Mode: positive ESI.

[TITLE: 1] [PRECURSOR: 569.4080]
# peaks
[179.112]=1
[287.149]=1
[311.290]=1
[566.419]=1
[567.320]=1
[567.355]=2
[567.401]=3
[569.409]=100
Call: Ion formula C30H58NaO8+; adduct and structure open. This ion alone may not settle the call. Retention time: 8.6 min.

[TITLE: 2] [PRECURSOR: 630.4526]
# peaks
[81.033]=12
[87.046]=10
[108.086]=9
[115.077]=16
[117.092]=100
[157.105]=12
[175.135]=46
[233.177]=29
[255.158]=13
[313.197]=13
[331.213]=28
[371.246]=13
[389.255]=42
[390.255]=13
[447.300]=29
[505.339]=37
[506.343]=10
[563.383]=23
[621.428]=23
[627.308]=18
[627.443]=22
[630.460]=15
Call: Ion formula probably C32H65NNaO9+. This ion alone may not settle the call. (p = 0.65). Retention time: 8.6 min.
Fragment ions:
81.033: C5H5O+
87.046: C4H7O2+
115.077: C6H11O2+
117.092: C6H13O2+
175.135: C9H19O3+
233.177: C12H25O4+
371.246: C18H36NaO6+
447.300: C23H43O8+
630.460: C32H65NNaO9+ (precursor)

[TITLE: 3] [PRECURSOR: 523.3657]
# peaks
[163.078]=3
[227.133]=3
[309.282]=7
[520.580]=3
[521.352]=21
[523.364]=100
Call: Ion formula probably C28H52NaO7+. A better scan would help confirm this. Retention time: 8.6 min.

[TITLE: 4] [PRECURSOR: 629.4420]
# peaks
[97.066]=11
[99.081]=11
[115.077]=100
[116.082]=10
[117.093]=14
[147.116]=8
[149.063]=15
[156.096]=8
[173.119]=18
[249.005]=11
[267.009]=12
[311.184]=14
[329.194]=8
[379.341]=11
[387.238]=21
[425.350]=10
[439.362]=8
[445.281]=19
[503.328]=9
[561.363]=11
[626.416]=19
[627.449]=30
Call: Ion formula probably C36H62NaO7+. A better scan would help confirm this. (p = 0.67). Retention time: 8.7 min.
Fragment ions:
97.066: C6H9O+
99.081: C6H11O+
115.077: C6H11O2+
117.093: C6H13O2+
173.119: C9H17O3+
379.341: C28H43+
439.362: C30H47O2+

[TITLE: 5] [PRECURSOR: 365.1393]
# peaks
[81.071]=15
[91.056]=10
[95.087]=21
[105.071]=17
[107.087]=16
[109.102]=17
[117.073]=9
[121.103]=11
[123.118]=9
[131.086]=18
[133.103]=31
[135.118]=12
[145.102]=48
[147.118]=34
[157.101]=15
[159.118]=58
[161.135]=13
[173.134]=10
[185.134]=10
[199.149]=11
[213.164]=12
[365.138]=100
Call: Ion formula probably C22H21O5+. (p = 0.68). Retention time: 8.7 min.
Fragment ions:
81.071: C6H9+
91.056: C7H7+
95.087: C7H11+
105.071: C8H9+
107.087: C8H11+
109.102: C8H13+
121.103: C9H13+
131.086: C10H11+
133.103: C10H13+
135.118: C10H15+
145.102: C11H13+
147.118: C11H15+
157.101: C12H13+
159.118: C12H15+
185.134: C14H17+
365.138: C22H21O5+ (precursor)

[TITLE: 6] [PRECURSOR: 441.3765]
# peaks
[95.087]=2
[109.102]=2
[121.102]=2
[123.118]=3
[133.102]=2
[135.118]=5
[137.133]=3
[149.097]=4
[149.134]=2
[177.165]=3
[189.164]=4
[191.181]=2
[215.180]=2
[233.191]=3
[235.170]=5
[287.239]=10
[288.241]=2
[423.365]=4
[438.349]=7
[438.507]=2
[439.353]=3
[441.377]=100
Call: Ion formula probably C30H49O2+. A better scan would help confirm this. (p = 0.77). Retention time: 8.9 min.
Chance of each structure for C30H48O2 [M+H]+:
0.11 11-oxo-alpha-amyrin, CC1CCC2(C)CCC3(C)C(=CC(=O)C4C5(C)CCC(O)C(C)(C)C5CCC43C)C2C1C
0.09 11-oxo-beta-amyrin, CC1(C)CCC2(C)CCC3(C)C(=CC(=O)C4C5(C)CCC(O)C(C)(C)C5CCC43C)C2C1
0.80 not listed
Fragment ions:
95.087: C7H11+
109.102: C8H13+
121.102: C9H13+
123.118: C9H15+
133.102: C10H13+
135.118: C10H15+
137.133: C10H17+
149.097: C10H13O+
149.134: C11H17+
177.165: C13H21+
189.164: C14H21+
191.181: C14H23+
215.180: C16H23+
233.191: C16H25O+
235.170: C15H23O2+
287.239: C20H31O+
423.365: C30H47O+ loss of H2O
441.377: C30H49O2+ (precursor)

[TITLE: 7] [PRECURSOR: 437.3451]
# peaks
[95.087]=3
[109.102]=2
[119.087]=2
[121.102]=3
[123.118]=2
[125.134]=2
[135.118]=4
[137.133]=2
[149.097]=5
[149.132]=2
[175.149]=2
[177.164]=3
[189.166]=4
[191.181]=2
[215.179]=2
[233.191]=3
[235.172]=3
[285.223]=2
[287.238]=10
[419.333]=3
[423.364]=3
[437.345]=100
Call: Ion formula probably C30H45O2+. A better scan would help confirm this. (p = 0.90). Retention time: 8.9 min.
Chance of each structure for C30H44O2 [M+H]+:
0.07 CC1CCC2(C)CCC3(C)C(=CC(=O)C4C5(C)C=CC(=O)C(C)(C)C5CCC43C)C2C1C (in silico)
0.04 CC1(C)CCC2(C)CCC3(C)C(=CC(=O)C4C5(C)C=CC(=O)C(C)(C)C5CCC43C)C2C1 (in silico)
0.89 not listed
Fragment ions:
95.087: C7H11+
109.102: C8H13+
119.087: C9H11+
121.102: C9H13+
123.118: C9H15+
125.134: C9H17+
135.118: C10H15+
137.133: C10H17+
149.097: C10H13O+
149.132: C11H17+
175.149: C13H19+
177.164: C13H21+
189.166: C14H21+
191.181: C14H23+
215.179: C16H23+
233.191: C16H25O+
235.172: C15H23O2+
285.223: C20H29O+
287.238: C20H31O+
419.333: C30H43O+ loss of H2O
437.345: C30H45O2+ (precursor)

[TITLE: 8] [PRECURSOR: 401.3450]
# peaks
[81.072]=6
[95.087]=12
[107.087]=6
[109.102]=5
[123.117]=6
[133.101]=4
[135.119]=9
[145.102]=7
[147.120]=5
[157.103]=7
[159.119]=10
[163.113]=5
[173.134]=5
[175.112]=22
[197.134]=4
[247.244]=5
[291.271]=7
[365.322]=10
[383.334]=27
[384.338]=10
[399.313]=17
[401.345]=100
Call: Ion C27H45O2+, likely [M+H]+ of C27H44O2; structure open. A better scan would help confirm this. (p = 0.78). Retention time: 8.9 min.
Chance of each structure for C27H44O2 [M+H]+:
0.38 7-Oxocholesterol, CC(C)CCCC(C)C1CCC2C3C(=O)C=C4CC(O)CCC4(C)C3CCC12C
0.07 CC(C)CCCC(C)C1CCC2C3C(=O)C=C4CCCC(O)C4(C)C3CCC12C
0.07 alfacalcidol, C=C1C(=CC=C2CCCC3(C)C2CCC3C(C)CCCC(C)C)CC(O)CC1O
0.06 CCCCCCCCC1CCC2C3C(=O)C=C4CC(O)CCC4(C)C3CCC12C
0.42 not listed
Fragment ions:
95.087: C7H11+
107.087: C8H11+
109.102: C8H13+
123.117: C9H15+
133.101: C10H13+
135.119: C10H15+
145.102: C11H13+
157.103: C12H13+
159.119: C12H15+
163.113: C11H15O+
173.134: C13H17+
175.112: C12H15O+
197.134: C15H17+
247.244: C18H31+
291.271: C20H35O+
365.322: C27H41+ loss of 2 H2O
383.334: C27H43O+ loss of H2O
401.345: C27H45O2+ (precursor)

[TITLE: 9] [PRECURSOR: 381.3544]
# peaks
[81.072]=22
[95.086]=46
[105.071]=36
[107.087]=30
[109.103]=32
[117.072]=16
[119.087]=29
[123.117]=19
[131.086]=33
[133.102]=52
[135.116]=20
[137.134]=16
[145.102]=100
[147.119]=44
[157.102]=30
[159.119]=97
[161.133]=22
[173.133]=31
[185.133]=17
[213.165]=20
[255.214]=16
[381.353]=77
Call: Ion C28H45+, likely [M+H-2H2O]+ of C28H48O2; structure open. Class: Steroids and steroid derivatives. (p = 0.81). Retention time: 9.0 min.
Chance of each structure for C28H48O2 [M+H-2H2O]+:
0.10 CC(C)C(C)CCC(C)C1CCC2C3C(O)C=C4CC(O)CCC4(C)C3CCC12C
0.90 not listed
Fragment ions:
81.072: C6H9+
95.086: C7H11+
105.071: C8H9+
107.087: C8H11+
109.103: C8H13+
119.087: C9H11+
123.117: C9H15+
131.086: C10H11+
133.102: C10H13+
135.116: C10H15+
137.134: C10H17+
145.102: C11H13+
147.119: C11H15+
157.102: C12H13+
159.119: C12H15+
161.133: C12H17+
173.133: C13H17+
185.133: C14H17+
213.165: C16H21+
255.214: C19H27+
381.353: C28H45+ (precursor)

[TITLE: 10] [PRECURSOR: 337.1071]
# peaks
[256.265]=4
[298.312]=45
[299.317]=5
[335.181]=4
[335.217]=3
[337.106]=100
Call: Ion formula probably C18H18NaO5+. A better scan would help confirm this. Retention time: 9.1 min.

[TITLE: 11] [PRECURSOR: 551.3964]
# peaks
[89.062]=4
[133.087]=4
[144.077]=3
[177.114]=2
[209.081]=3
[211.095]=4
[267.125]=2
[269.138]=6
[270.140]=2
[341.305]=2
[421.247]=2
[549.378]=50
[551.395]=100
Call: Ion formula probably C30H56NaO7+. Retention time: 9.1 min.

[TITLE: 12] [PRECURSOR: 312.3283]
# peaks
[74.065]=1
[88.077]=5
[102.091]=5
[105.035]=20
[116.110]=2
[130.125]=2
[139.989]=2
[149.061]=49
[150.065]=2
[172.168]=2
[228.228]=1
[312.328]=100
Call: Ion C20H42NO+, likely [M+H]+ of C20H41NO; structure open. Retention time: 9.1 min.

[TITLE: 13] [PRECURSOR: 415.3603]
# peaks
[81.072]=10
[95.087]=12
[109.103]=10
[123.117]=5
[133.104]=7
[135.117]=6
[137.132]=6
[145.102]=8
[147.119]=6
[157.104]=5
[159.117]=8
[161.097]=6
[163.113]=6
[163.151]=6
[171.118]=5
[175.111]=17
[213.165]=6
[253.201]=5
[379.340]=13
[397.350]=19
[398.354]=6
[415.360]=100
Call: Ion C28H47O2+, likely [M+H]+ of C28H46O2; structure open. A better scan would help confirm this. (p = 0.73). Retention time: 9.2 min.
Chance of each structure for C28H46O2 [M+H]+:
0.15 CC(C)C(C)CCC(C)C1CCC2C3C(C=O)=C4CC(O)CCC4(C)C3CCC12C
0.11 7-Ketocampesterol, CC(C)C(C)CCC(C)C1CCC2C3C(=O)C=C4CC(O)CCC4(C)C3CCC12C
0.08 CCC(CCCC1CCC2C3C(=O)C=C4CC(O)CCC4(C)C3CCC12C)C(C)C
0.05 CC(CCCC(C)(C)C)C1CCC2C3C(=O)C=C4CC(O)CCC4(C)C3CCC12C
0.04 C=C1C(=CC=C2CCCC3(C)C2CCC3C(C)CCC(C)C(C)C)CC(O)CC1O
0.57 not listed
Fragment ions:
95.087: C7H11+
109.103: C8H13+
123.117: C9H15+
135.117: C10H15+
137.132: C10H17+
145.102: C11H13+
147.119: C11H15+
159.117: C12H15+
161.097: C11H13O+
163.113: C11H15O+
171.118: C13H15+
175.111: C12H15O+
213.165: C16H21+
379.340: C28H43+ loss of 2 H2O
397.350: C28H45O+ loss of H2O
415.360: C28H47O2+ (precursor)

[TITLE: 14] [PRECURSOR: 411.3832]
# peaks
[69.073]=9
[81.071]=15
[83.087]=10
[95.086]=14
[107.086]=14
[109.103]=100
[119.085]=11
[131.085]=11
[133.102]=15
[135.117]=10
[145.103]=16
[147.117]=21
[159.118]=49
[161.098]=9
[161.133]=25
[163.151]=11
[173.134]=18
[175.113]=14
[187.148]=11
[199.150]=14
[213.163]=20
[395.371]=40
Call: Ion C26H51O3+, likely [M+H]+ of C26H50O3; structure open. A better scan would help confirm this. (p = 0.82). Retention time: 9.3 min.
Fragment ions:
81.071: C6H9+
83.087: C6H11+
95.086: C7H11+
107.086: C8H11+
109.103: C8H13+
119.085: C9H11+
131.085: C10H11+
133.102: C10H13+
135.117: C10H15+
145.103: C11H13+
147.117: C11H15+
159.118: C12H15+
161.133: C12H17+
173.134: C13H17+
187.148: C14H19+

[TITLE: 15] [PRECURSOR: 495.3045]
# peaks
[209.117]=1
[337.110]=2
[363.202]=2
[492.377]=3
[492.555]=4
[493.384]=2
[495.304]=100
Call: Ion formula C29H45NaO3P+; adduct and structure open. This ion alone may not settle the call. Retention time: 9.3 min.

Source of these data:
Organism: Homo sapiens
Instrument: maXis
Preparation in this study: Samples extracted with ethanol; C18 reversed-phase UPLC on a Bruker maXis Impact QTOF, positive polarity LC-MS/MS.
Method: C18 RP-UPLC maXis Impact positive mode
Material: oral cavity swab
Clinical group: healthy late preterm infant
